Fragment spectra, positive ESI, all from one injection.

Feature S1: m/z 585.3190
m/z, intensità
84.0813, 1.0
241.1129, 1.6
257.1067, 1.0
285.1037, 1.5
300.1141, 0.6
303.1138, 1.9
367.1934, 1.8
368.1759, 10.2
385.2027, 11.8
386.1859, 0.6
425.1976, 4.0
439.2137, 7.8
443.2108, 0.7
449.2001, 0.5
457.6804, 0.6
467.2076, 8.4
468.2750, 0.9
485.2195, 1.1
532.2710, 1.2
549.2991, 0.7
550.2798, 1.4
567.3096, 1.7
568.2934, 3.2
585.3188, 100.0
Losses from the precursor: NH3 to 568.2934, H2O to 567.3096. Low-mass fragments fit 84.0813 C5H10N+. RT 152 s.

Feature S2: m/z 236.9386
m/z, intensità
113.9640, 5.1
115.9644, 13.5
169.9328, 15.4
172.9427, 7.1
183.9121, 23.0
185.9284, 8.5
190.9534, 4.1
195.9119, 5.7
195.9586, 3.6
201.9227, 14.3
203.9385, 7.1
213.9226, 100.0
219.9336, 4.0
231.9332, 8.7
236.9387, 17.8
Likely inorganic or metal-containing ion. RT 155 s.

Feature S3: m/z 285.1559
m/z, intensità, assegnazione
84.0815, 11.6, C5H10N+
97.0767, 10.4, C5H9N2+
113.0709, 7.3, C5H9N2O+
113.9638, 6.8, 
116.9720, 11.5, 
123.0544, 6.0, C6H7N2O+
164.0814, 7.3, C8H10N3O+
167.0271, 5.6, 
191.1294, 9.5, C10H15N4+ (loss of C2H6O4)
192.1137, 13.1, C10H14N3O+ (loss of C2H7NO3)
207.1244, 12.4, C10H15N4O+ (loss of C2H6O3)
208.1081, 18.0, C10H14N3O2+ (loss of C2H7NO2)
210.1237, 16.8, C10H16N3O2+ (loss of C2H5NO2)
215.8889, 5.9, 
220.9058, 6.0, 
233.8994, 20.5, 
238.8786, 10.6, 
261.8936, 23.5, 
268.1516, 6.9, 
285.1556, 100.0, precursor
Tentative composition C12H21N4O4+. This scan alone may not settle the call. RT 160 s.

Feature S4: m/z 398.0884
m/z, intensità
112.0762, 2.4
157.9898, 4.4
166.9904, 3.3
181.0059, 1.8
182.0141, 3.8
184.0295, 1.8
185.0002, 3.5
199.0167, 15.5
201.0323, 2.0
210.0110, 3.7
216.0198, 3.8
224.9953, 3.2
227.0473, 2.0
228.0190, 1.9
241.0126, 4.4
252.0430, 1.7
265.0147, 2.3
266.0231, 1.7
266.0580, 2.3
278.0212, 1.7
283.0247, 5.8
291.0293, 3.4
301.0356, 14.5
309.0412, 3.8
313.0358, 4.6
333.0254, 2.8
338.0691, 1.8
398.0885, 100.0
Low-mass fragments fit 112.0762 C6H10NO+. RT 160 s.

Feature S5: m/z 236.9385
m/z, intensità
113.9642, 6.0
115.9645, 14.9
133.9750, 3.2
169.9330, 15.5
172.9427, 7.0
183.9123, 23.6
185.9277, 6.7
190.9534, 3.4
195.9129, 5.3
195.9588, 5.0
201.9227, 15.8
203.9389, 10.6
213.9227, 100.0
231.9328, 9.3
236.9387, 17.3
Likely inorganic or metal-containing ion. RT 161 s.

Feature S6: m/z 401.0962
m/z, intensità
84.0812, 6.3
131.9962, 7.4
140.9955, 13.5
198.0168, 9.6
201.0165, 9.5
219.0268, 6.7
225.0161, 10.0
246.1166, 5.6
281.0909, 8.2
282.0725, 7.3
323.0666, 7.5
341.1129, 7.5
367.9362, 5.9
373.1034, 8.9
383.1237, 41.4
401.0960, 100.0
Losses from the precursor: C8H13NO5 to 198.0168. Low-mass fragments fit 84.0812 C5H10N+. Possible markers: 84.0812 (lysine or pipecolate immonium). RT 162 s.

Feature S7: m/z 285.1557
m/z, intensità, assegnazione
86.0606, 4.7, C4H8NO+
97.0762, 5.4, C5H9N2+
108.0405, 3.5, 
113.0711, 7.5, C5H9N2O+
124.0873, 3.8, C6H10N3+
136.0871, 4.5, C7H10N3+
150.0788, 4.2, C8H10N2O+•
191.1290, 9.6, 
192.1135, 11.0, C10H14N3O+ (loss of C2H7NO3)
207.1253, 6.9, 
208.1083, 25.6, C10H14N3O2+ (loss of C2H7NO2)
209.1408, 4.9, 
210.1245, 17.4, C10H16N3O2+ (loss of C2H5NO2)
225.1359, 5.5, 
233.8998, 8.0, 
243.1456, 5.3, C10H19N4O3+ (loss of C2H2O)
243.8835, 4.5, 
261.8936, 11.9, 
268.1531, 7.0, C12H20N4O3+•
285.1556, 100.0, precursor
Tentative composition C12H21N4O4+. RT 165 s.

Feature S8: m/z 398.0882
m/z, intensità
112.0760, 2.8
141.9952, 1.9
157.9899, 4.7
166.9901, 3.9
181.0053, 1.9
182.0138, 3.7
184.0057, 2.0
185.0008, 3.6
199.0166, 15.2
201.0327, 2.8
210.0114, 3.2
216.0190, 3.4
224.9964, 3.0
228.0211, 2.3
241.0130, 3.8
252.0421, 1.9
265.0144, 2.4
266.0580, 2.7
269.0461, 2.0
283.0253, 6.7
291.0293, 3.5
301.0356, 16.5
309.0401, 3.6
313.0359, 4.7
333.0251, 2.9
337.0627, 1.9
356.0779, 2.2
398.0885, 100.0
Losses from the precursor: C2H2O to 356.0779, C5H7NO3 to 269.0461. Low-mass fragments fit 112.0760 C6H10NO+. RT 165 s.

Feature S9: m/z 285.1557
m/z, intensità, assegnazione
84.0812, 3.2, C5H10N+
86.0607, 3.2, C4H8NO+
103.9223, 2.9, 
113.0710, 4.1, C5H9N2O+
118.1260, 3.1, 
190.1212, 4.1, C10H14N4+•
191.1295, 6.3, C10H15N4+ (loss of C2H6O4)
192.1132, 13.1, C10H14N3O+ (loss of C2H7NO3)
207.1244, 7.0, C10H15N4O+ (loss of C2H6O3)
208.1084, 25.5, C10H14N3O2+ (loss of C2H7NO2)
209.1399, 3.6, C10H17N4O+ (loss of C2H4O3)
210.1234, 14.7, C10H16N3O2+ (loss of C2H5NO2)
212.8708, 3.4, 
220.9067, 4.0, 
225.1364, 4.0, 
233.9000, 4.0, 
262.0448, 4.6, 
268.1524, 3.9, C12H20N4O3+•
285.1558, 100.0, precursor
Tentative composition C12H21N4O4+. RT 170 s.

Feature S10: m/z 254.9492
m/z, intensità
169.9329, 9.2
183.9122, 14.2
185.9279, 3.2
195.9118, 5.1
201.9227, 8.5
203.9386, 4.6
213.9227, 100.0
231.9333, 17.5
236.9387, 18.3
Likely inorganic or metal-containing ion. RT 170 s.

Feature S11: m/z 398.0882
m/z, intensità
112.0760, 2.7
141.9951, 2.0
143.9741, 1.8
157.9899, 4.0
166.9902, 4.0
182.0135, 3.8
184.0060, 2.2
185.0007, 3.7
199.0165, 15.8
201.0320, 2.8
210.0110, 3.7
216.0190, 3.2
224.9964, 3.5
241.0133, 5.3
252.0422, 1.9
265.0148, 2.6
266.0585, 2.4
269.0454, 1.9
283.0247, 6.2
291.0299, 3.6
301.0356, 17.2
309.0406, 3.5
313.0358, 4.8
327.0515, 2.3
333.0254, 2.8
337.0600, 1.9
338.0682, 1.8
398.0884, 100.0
Losses from the precursor: C2H4O2 to 338.0682, C5H7NO3 to 269.0454. Low-mass fragments fit 112.0760 C6H10NO+. RT 171 s.

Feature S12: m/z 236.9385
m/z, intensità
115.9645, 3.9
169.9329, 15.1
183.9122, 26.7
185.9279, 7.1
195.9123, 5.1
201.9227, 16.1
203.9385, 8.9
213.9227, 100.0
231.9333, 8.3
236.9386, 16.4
Likely inorganic or metal-containing ion. RT 171 s.

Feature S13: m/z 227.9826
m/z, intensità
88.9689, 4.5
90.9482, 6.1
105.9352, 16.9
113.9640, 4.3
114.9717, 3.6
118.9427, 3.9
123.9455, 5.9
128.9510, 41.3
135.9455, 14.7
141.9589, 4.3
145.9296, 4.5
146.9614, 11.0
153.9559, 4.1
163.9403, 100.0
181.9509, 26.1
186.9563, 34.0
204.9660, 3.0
Likely inorganic or metal-containing ion. RT 172 s.

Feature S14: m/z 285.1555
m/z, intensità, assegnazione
81.0800, 1.5, 
86.0607, 7.0, C4H8NO+
97.0764, 5.3, C5H9N2+
112.0877, 2.1, C5H10N3+
113.0713, 6.0, C5H9N2O+
124.0866, 3.2, C6H10N3+
150.0787, 2.7, C8H10N2O+•
152.0814, 1.9, C7H10N3O+
164.0819, 3.8, C8H10N3O+
190.1220, 3.1, C10H14N4+•
191.1289, 8.8, 
192.1127, 9.4, C10H14N3O+ (loss of C2H7NO3)
207.1240, 7.1, C10H15N4O+ (loss of C2H6O3)
208.1084, 22.5, C10H14N3O2+ (loss of C2H7NO2)
209.1397, 4.5, C10H17N4O+ (loss of C2H4O3)
210.1240, 13.9, C10H16N3O2+ (loss of C2H5NO2)
225.1339, 2.3, C10H17N4O2+ (loss of C2H4O2)
243.1457, 3.5, C10H19N4O3+ (loss of C2H2O)
261.8880, 2.0, 
268.1526, 5.0, C12H20N4O3+•
285.1558, 100.0, precursor
Tentative composition C12H21N4O4+. RT 176 s.

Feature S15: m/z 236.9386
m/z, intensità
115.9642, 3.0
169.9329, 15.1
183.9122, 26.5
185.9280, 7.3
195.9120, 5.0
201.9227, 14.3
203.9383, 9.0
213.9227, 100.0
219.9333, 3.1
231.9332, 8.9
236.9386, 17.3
Likely inorganic or metal-containing ion. RT 177 s.

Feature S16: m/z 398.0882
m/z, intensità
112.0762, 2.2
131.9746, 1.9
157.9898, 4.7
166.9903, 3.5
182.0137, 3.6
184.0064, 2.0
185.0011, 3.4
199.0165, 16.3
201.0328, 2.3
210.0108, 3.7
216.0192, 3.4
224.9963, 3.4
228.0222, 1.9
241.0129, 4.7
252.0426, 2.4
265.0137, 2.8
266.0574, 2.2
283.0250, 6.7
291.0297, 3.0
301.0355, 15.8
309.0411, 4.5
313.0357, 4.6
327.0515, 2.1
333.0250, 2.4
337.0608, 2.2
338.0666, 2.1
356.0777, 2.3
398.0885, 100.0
Losses from the precursor: C2H2O to 356.0777, C2H4O2 to 338.0666. Low-mass fragments fit 112.0762 C6H10NO+. RT 182 s.

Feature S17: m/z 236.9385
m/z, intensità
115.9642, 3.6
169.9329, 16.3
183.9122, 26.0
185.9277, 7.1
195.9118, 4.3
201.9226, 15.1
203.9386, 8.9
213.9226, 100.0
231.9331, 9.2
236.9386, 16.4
Likely inorganic or metal-containing ion. RT 182 s.

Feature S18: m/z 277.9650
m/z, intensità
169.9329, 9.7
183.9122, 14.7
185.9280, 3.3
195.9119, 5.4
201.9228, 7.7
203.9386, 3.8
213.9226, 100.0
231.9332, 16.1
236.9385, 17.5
Likely inorganic or metal-containing ion. RT 183 s.

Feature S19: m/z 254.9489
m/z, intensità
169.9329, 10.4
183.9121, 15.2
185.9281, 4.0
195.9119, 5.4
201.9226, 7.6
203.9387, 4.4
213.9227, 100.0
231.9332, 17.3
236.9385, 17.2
Likely inorganic or metal-containing ion. RT 183 s.

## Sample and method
Mass spectrometer: Q Exactive
Sample metadata: dose: 5 uM iron; run type: standard; material: siderophore standard mixture
Title: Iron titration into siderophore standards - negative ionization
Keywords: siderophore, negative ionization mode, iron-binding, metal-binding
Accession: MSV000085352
